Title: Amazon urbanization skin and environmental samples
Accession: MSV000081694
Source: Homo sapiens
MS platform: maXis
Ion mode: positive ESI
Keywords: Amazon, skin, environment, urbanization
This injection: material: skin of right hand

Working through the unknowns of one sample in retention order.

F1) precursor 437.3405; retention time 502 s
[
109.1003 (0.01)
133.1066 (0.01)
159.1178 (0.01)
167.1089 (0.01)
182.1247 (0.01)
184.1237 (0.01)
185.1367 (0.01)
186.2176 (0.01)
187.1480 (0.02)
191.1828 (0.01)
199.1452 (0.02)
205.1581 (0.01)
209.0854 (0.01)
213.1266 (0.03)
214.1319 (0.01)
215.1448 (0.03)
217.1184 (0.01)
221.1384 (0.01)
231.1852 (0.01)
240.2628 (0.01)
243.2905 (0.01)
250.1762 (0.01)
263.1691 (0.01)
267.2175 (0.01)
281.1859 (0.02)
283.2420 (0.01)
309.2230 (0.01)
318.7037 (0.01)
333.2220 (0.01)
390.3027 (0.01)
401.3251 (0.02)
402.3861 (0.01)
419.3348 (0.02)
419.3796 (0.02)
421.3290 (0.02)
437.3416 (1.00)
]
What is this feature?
Ion formula probably C30H45O2+.

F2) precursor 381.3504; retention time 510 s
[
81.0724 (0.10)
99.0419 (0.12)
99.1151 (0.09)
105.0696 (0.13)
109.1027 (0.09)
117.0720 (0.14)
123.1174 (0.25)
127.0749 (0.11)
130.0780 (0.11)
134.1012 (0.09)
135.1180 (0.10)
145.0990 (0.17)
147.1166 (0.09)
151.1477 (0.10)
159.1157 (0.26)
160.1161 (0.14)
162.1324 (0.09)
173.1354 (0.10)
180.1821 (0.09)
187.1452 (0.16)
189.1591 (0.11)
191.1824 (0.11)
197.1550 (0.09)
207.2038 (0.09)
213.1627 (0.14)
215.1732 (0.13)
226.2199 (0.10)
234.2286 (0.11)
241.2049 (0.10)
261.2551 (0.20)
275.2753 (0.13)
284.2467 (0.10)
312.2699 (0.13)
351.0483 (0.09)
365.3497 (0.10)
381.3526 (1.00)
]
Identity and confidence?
The ion is C28H45+. This scan alone may not settle the call.

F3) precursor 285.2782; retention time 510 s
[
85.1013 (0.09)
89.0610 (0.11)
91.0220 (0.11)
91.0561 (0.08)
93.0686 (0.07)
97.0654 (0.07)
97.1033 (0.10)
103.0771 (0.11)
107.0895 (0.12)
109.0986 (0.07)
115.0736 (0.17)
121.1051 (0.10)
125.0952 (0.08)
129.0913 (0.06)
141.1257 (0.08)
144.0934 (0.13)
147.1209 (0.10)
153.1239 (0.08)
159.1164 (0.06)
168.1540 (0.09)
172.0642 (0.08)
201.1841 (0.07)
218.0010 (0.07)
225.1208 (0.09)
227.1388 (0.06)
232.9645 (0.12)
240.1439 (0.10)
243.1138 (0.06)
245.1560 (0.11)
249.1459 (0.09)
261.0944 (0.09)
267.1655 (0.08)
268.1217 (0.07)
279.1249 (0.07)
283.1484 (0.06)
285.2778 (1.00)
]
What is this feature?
Ion formula probably C18H37O2+.

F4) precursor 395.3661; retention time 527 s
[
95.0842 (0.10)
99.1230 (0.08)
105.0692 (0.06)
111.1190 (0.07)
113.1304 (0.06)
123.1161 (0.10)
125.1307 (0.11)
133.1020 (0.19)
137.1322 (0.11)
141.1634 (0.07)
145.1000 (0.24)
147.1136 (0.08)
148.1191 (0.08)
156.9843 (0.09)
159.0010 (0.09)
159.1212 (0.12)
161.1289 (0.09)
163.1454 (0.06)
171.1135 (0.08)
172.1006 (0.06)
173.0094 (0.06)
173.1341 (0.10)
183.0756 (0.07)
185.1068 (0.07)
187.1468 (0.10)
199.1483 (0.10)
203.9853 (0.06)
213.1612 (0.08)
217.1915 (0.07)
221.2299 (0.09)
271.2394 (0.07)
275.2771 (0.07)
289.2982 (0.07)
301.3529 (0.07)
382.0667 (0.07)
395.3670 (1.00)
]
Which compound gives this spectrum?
Ion formula probably C29H47+.

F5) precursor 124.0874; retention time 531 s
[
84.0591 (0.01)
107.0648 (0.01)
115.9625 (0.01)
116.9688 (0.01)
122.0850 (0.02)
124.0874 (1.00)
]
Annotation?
Ion formula probably C6H10N3+. The call may need more than this one scan.

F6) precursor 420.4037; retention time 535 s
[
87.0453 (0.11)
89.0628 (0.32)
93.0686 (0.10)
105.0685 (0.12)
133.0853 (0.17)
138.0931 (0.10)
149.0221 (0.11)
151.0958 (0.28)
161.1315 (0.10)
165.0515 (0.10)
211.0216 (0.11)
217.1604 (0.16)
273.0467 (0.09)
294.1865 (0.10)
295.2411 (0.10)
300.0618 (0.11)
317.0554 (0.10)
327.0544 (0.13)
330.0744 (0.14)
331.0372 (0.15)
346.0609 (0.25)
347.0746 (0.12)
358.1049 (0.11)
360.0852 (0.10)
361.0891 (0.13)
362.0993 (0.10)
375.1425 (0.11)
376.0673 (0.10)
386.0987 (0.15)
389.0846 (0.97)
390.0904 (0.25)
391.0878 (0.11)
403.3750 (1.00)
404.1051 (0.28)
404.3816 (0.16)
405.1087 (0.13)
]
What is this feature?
Ion C24H54NO4+, likely [M+NH4]+ of C24H50O4; structure open.

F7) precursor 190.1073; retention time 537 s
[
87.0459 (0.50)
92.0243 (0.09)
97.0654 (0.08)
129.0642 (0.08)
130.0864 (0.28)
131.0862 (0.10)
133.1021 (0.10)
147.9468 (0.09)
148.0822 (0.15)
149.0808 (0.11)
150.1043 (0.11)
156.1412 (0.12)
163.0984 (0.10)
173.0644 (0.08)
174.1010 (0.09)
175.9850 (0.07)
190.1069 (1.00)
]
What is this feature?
Ion formula probably C8H16NO4+.

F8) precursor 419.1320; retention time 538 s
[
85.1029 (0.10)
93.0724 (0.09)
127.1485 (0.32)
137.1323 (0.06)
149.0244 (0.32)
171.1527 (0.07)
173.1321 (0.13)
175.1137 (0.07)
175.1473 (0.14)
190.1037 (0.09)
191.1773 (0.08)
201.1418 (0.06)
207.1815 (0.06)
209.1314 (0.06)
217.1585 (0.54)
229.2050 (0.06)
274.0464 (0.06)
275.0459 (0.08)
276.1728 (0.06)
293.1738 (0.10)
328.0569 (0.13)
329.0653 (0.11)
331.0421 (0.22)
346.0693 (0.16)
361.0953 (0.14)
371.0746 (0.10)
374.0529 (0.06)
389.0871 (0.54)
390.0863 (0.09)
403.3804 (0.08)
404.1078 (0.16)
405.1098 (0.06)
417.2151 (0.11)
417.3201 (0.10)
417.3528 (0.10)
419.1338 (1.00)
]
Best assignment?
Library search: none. No confident formula. Fragments with one fitting formula: 173.1321 C13H17+, 137.1323 C10H17+, 127.1485 C9H19+.

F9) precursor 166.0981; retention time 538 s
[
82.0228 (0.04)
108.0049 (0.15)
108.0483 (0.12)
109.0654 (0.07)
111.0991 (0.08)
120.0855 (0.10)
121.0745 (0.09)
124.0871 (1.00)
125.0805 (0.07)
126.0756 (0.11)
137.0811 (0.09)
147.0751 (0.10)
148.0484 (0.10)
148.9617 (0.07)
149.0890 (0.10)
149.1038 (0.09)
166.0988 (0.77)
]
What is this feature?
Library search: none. No confident formula. Losses from the precursor: C2H2O to 124.0871. Fragments with one fitting formula: 109.0654 C7H9O+.

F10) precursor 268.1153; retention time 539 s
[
87.0444 (0.14) [C4H7O2+]
100.0734 (0.07)
101.0595 (0.30) [C5H9O2+]
107.0874 (0.07)
112.0777 (0.05)
135.1142 (0.07)
158.8958 (0.09)
167.0729 (0.09)
167.0909 (0.06) [C6H15O5+]
167.1243 (0.08)
172.0960 (0.28) [C8H14NO3+]
173.1008 (0.06)
181.0504 (0.09) [C9H9O4+]
183.0972 (0.06)
186.1131 (1.00) [C9H16NO3+]
187.1108 (0.08)
188.0451 (0.03)
191.8923 (0.05)
194.0769 (0.06)
196.1068 (0.06)
199.0914 (0.05)
207.1236 (0.04)
222.1269 (0.09)
225.1207 (0.06)
226.1074 (0.06) [C11H16NO4+]
226.2228 (0.04)
233.1617 (0.11)
249.1448 (0.06)
253.1154 (0.08)
254.1413 (0.06)
265.9028 (0.05)
266.1816 (0.05)
268.1143 (1.00) [precursor]
]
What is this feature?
Ion formula probably C11H19NNaO5+.

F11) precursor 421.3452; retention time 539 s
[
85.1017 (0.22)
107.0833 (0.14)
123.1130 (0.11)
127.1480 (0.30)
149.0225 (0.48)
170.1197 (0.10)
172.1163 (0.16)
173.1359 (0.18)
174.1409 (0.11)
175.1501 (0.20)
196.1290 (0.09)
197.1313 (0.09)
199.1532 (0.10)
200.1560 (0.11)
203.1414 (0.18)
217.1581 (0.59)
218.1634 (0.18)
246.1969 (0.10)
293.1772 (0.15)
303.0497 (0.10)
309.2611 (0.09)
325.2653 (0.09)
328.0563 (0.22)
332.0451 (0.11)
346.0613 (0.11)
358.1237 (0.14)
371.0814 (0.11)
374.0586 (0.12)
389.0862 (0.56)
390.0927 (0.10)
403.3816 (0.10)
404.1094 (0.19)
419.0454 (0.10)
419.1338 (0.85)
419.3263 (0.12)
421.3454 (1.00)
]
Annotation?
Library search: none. No confident formula. Fragments with one fitting formula: 127.1480 C9H19+, 85.1017 C6H13+.

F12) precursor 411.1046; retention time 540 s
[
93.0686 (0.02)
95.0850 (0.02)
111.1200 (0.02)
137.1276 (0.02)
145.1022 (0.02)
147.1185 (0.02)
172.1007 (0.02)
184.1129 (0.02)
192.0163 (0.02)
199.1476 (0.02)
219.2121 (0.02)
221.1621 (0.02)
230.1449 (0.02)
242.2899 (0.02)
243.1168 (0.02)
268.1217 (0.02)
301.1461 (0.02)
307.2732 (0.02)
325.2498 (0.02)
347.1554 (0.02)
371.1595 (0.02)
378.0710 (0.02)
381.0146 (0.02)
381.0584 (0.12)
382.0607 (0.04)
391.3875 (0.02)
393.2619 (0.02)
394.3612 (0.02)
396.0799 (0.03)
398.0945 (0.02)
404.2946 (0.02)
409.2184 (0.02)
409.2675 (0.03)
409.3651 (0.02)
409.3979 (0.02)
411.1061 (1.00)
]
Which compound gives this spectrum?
Ion C20H20NaO8+, likely [M+Na]+ of C20H20O8; structure open.

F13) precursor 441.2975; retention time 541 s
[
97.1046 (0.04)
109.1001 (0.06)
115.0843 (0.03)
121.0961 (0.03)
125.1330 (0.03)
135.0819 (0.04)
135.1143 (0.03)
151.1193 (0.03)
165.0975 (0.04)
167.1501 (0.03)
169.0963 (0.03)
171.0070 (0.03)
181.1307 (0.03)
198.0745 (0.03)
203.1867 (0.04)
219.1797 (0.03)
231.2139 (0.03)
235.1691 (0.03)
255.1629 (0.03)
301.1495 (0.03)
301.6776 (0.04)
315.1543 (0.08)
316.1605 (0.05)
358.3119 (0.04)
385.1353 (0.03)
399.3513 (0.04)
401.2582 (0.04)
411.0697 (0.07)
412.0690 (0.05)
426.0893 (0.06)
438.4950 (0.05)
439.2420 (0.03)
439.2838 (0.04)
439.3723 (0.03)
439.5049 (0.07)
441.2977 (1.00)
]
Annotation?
Ion formula probably C26H42NaO4+.

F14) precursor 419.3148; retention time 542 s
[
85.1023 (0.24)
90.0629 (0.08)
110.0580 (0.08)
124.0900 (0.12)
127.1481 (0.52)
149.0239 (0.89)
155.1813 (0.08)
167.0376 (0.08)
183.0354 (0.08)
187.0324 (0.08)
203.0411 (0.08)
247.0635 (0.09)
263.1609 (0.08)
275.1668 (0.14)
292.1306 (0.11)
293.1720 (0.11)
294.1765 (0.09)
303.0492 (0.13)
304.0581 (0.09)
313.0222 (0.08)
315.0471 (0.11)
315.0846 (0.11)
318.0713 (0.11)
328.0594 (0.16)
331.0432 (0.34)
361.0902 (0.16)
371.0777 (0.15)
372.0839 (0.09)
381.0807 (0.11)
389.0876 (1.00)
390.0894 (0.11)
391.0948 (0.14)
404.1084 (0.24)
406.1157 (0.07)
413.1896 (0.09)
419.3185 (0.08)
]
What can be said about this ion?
The ion is C26H43O4+.

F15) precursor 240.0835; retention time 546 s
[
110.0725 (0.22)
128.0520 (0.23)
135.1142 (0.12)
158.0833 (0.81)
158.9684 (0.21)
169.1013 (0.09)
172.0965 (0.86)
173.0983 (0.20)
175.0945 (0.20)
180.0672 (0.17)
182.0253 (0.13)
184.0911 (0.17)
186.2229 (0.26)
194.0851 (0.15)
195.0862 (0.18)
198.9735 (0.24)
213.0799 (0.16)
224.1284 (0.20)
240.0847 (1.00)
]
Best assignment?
Ion formula probably C9H15NNaO5+. This ion alone may not settle the call.

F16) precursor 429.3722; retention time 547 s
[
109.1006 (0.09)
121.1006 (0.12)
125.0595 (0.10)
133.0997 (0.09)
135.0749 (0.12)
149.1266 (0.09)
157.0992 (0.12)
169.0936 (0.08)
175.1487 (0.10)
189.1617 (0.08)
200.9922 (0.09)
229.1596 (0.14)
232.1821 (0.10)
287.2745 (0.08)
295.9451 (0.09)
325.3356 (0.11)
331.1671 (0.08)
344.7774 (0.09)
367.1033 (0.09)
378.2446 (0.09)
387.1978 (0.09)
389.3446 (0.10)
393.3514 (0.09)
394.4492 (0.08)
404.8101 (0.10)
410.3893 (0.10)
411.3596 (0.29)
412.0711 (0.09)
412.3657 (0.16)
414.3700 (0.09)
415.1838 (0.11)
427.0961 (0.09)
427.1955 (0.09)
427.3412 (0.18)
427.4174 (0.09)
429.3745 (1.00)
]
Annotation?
The ion is C29H49O2+.
